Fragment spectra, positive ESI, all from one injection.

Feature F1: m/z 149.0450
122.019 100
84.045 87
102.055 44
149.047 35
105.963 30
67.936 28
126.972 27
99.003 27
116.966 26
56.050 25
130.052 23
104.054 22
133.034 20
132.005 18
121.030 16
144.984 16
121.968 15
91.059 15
Low-mass fragments fit 84.045 C4H6NO+, 56.050 C3H6N+. Commonly read as 84.045 (glutamate or glutamine fragment), though other structures fit. RT = 2.5 min

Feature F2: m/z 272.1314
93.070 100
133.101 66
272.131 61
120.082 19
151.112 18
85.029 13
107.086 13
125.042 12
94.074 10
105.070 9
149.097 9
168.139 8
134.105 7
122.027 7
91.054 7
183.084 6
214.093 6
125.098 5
Best ion formula, uncertain: C13H22NO3S+. RT = 2.5 min.
Fragment ions: 85.029: C4H5O2+; 91.054: C7H7+; 93.070: C7H9+; 105.070: C8H9+; 107.086: C8H11+; 122.027: C3H8NO2S+; 125.042: C7H9S+; 133.101: C10H13+; 149.097: C10H13O+; 151.112: C10H15O+; 168.139: C10H18NO+; 183.084: C10H15OS+ loss of C3H7NO2; 272.131: precursor

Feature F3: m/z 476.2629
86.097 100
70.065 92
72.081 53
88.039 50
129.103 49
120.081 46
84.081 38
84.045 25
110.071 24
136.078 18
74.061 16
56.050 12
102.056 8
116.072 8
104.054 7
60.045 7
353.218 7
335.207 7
Low-mass fragments fit 120.081 C8H10N+, 116.072 C5H10NO2+, 102.056 C4H8NO2+, 88.039 C3H6NO2+, 86.097 C5H12N+, 84.081 C5H10N+, 84.045 C4H6NO+, 74.061 C3H8NO+, 72.081 C4H10N+, 70.065 C4H8N+, 60.045 C2H6NO+, 56.050 C3H6N+. Commonly read as 120.081 (phenylalanine immonium), 86.097 (leucine or isoleucine immonium), 84.081 (lysine or pipecolate immonium), though other structures fit. RT = 2.6 min

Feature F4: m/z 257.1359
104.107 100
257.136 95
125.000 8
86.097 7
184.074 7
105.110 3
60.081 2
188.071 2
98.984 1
Best ion formula, uncertain: C11H22NaO5+. This ion alone may not settle the call. Some main peaks are unassigned, so the spectrum may be mixed. RT = 2.7 min

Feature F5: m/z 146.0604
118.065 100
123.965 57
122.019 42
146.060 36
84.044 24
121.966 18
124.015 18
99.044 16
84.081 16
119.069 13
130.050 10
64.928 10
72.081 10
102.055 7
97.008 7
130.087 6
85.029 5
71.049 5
Composition C9H8NO+; not identified further. Some main peaks are unassigned, so the spectrum may be mixed. RT = 2.7 min

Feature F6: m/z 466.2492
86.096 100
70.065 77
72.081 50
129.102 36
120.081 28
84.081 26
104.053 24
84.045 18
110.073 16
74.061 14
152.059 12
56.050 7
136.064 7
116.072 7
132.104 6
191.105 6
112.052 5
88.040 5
Ranked ion formulas (unconfirmed): C30H32N3O2+ 0.31. Low-mass fragments fit 120.081 C8H10N+, 116.072 C5H10NO2+, 88.040 C3H6NO2+, 86.096 C5H12N+, 84.081 C5H10N+, 84.045 C4H6NO+, 74.061 C3H8NO+, 72.081 C4H10N+, 70.065 C4H8N+, 56.050 C3H6N+. Commonly read as 120.081 (phenylalanine immonium), 86.096 (leucine or isoleucine immonium), 84.081 (lysine or pipecolate immonium), though other structures fit. RT = 2.7 min

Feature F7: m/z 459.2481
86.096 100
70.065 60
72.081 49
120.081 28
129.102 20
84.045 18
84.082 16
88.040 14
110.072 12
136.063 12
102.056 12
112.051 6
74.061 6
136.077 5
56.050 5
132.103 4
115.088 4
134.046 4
Ranked ion formulas (unconfirmed): C25H35N2O6+ 0.18. Low-mass fragments fit 120.081 C8H10N+, 102.056 C4H8NO2+, 88.040 C3H6NO2+, 86.096 C5H12N+, 84.082 C5H10N+, 84.045 C4H6NO+, 74.061 C3H8NO+, 72.081 C4H10N+, 70.065 C4H8N+. Commonly read as 120.081 (phenylalanine immonium), 86.096 (leucine or isoleucine immonium), 84.082 (lysine or pipecolate immonium), though other structures fit. RT = 2.8 min

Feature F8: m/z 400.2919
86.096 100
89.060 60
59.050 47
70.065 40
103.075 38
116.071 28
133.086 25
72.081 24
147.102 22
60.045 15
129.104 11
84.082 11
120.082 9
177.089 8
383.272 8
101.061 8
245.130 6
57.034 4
Composition C18H42NO8+; not identified further. Likely class: Organooxygen compounds. A better scan would help confirm this. RT = 2.8 min.
Fragment ions: 57.034: C3H5O+; 59.050: C3H7O+; 89.060: C4H9O2+; 101.061: C5H9O2+; 103.075: C5H11O2+; 133.086: C6H13O3+; 147.102: C7H15O3+

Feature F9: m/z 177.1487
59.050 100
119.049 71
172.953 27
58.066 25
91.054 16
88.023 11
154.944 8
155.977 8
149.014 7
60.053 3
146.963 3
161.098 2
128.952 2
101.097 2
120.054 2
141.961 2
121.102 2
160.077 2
C9H21O3+; most likely C9H20O3 as [M+H]+. No structure assigned. Some main peaks are unassigned, so the spectrum may be mixed. RT = 2.9 min

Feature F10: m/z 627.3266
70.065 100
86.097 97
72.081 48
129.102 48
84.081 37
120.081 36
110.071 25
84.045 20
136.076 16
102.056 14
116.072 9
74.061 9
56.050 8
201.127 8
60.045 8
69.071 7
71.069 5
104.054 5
Low-mass fragments fit 120.081 C8H10N+, 102.056 C4H8NO2+, 86.097 C5H12N+, 84.081 C5H10N+, 84.045 C4H6NO+, 74.061 C3H8NO+, 72.081 C4H10N+, 70.065 C4H8N+, 69.071 C5H9+, 60.045 C2H6NO+, 56.050 C3H6N+. Commonly read as 120.081 (phenylalanine immonium), 84.081 (lysine or pipecolate immonium), 84.045 (glutamate or glutamine fragment), though other structures fit. RT = 2.9 min

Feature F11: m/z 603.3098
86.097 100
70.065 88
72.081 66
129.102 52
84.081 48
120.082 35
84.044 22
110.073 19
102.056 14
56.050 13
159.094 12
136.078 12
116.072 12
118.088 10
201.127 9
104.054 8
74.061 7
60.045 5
Low-mass fragments fit 118.088 C5H12NO2+, 116.072 C5H10NO2+, 102.056 C4H8NO2+, 86.097 C5H12N+, 84.081 C5H10N+, 84.044 C4H6NO+, 74.061 C3H8NO+, 72.081 C4H10N+, 70.065 C4H8N+, 56.050 C3H6N+. Commonly read as 86.097 (leucine or isoleucine immonium), 84.081 (lysine or pipecolate immonium), 84.044 (glutamate or glutamine fragment), though other structures fit. RT = 2.9 min

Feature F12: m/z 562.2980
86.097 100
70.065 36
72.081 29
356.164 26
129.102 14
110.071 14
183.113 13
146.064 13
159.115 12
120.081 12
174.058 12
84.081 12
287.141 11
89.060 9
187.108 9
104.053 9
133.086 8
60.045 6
Low-mass fragments fit 120.081 C8H10N+, 89.060 C4H9O2+, 86.097 C5H12N+, 84.081 C5H10N+, 72.081 C4H10N+, 70.065 C4H8N+, 60.045 C2H6NO+. Commonly read as 86.097 (leucine or isoleucine immonium), 70.065 (proline immonium), though other structures fit. RT = 2.9 min

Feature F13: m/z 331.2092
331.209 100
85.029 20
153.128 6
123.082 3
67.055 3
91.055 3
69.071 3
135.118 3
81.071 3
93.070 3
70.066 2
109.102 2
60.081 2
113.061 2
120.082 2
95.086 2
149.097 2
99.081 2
Low-mass fragments fit 153.128 C10H17O+, 149.097 C10H13O+, 135.118 C10H15+, 123.082 C8H11O+, 120.082 C8H10N+, 113.061 C6H9O2+, 109.102 C8H13+, 99.081 C6H11O+, 95.086 C7H11+, 93.070 C7H9+, 91.055 C7H7+, 85.029 C4H5O2+, 81.071 C6H9+, 70.066 C4H8N+, 69.071 C5H9+, 67.055 C5H7+, 60.081 C3H10N+. Commonly read as 91.055 (benzyl or tropylium), 85.029 (the acylcarnitine marker), though other structures fit. RT = 2.9 min

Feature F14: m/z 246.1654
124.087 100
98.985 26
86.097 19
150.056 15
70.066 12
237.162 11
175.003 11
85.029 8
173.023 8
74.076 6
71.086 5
Low-mass fragments fit 86.097 C5H12N+, 71.086 C5H11+, 70.066 C4H8N+. Commonly read as 86.097 (leucine or isoleucine immonium), though other structures fit. RT = 3.0 min

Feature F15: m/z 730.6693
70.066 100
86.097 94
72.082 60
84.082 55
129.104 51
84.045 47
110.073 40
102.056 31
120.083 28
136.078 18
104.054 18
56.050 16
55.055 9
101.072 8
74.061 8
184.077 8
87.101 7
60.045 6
Low-mass fragments fit 102.056 C4H8NO2+, 101.072 C4H9N2O+, 86.097 C5H12N+, 84.082 C5H10N+, 84.045 C4H6NO+, 74.061 C3H8NO+, 72.082 C4H10N+, 70.066 C4H8N+, 60.045 C2H6NO+, 56.050 C3H6N+, 55.055 C4H7+. Commonly read as 86.097 (leucine or isoleucine immonium), 84.082 (lysine or pipecolate immonium), 84.045 (glutamate or glutamine fragment), though other structures fit. RT = 3.2 min

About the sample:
Organism: Mus musculus
MS platform: Q-Exactive
Preparation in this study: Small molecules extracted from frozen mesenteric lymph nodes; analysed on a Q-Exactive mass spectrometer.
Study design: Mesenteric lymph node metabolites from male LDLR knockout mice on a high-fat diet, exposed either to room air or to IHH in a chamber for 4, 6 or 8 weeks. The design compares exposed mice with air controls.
Time: 8 weeks
Medium: high-fat diet
Latitude and longitude as deposited: 32.84 N, 117.26 W
Material: mesenteric lymph node
Treatment: room air control
Genotype: LDLR knockout
Title: Mouse Mesenteric Lymph Node Metabolites
Repository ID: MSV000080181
